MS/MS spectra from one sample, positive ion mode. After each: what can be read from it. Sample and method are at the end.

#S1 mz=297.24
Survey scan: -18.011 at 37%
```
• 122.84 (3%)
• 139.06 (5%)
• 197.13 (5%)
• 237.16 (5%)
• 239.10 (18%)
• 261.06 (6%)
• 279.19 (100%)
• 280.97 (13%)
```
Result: Tentative composition C18H33O3+. This spectrum alone may not be enough to confirm it. RT 5834 s. CE 35.

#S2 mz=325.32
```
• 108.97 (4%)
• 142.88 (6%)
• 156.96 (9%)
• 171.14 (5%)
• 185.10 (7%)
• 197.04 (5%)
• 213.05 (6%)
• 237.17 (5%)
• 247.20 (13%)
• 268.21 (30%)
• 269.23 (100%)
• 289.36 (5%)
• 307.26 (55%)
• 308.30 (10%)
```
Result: Tentative composition C20H41N2O+. This spectrum alone may not be enough to confirm it. RT 5845 s. CE 35.

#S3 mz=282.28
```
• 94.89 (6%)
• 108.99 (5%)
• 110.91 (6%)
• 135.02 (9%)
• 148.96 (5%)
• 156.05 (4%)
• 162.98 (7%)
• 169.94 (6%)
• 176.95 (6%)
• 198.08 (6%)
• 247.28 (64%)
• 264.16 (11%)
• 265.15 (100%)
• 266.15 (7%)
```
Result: Tentative composition C18H36NO+. This spectrum alone may not be enough to confirm it. RT 5858 s. CE 35.

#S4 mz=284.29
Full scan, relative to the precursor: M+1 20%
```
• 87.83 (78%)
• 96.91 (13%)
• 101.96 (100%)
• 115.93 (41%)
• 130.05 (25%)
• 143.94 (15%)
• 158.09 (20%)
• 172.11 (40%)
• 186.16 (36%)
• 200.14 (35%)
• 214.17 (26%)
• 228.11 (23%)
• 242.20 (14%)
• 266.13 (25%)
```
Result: Tentative composition C18H38NO+. This spectrum alone may not be enough to confirm it. RT 5859 s. CE 35.

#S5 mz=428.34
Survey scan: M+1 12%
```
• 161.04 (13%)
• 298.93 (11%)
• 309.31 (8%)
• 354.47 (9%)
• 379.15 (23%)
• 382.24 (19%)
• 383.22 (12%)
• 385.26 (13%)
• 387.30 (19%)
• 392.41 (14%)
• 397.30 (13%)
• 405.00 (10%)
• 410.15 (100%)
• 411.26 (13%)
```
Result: Tentative composition C24H46NO5+. This spectrum alone may not be enough to confirm it. RT 5862 s. CE 35.

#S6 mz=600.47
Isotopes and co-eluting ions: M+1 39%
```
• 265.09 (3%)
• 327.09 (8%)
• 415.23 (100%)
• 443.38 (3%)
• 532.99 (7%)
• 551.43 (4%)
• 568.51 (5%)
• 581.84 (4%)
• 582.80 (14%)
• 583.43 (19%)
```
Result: Tentative composition C30H66NO10+. This spectrum alone may not be enough to confirm it. RT 5867 s. CE 35.

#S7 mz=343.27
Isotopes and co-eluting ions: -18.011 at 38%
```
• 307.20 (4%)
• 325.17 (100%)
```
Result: Tentative composition C20H39O2S+. This spectrum alone may not be enough to confirm it. RT 5887 s. CE 35.

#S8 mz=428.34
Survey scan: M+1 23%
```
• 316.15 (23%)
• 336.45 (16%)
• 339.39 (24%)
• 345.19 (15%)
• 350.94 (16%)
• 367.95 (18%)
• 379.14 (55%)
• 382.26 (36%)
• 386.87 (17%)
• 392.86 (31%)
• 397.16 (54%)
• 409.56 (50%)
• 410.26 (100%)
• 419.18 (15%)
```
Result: Tentative composition C24H46NO5+. This spectrum alone may not be enough to confirm it. RT 5918 s. CE 35.

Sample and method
Instrument: LTQ-FT (Thermo Fisher Scientific)
Sample: blank or medium control
Title: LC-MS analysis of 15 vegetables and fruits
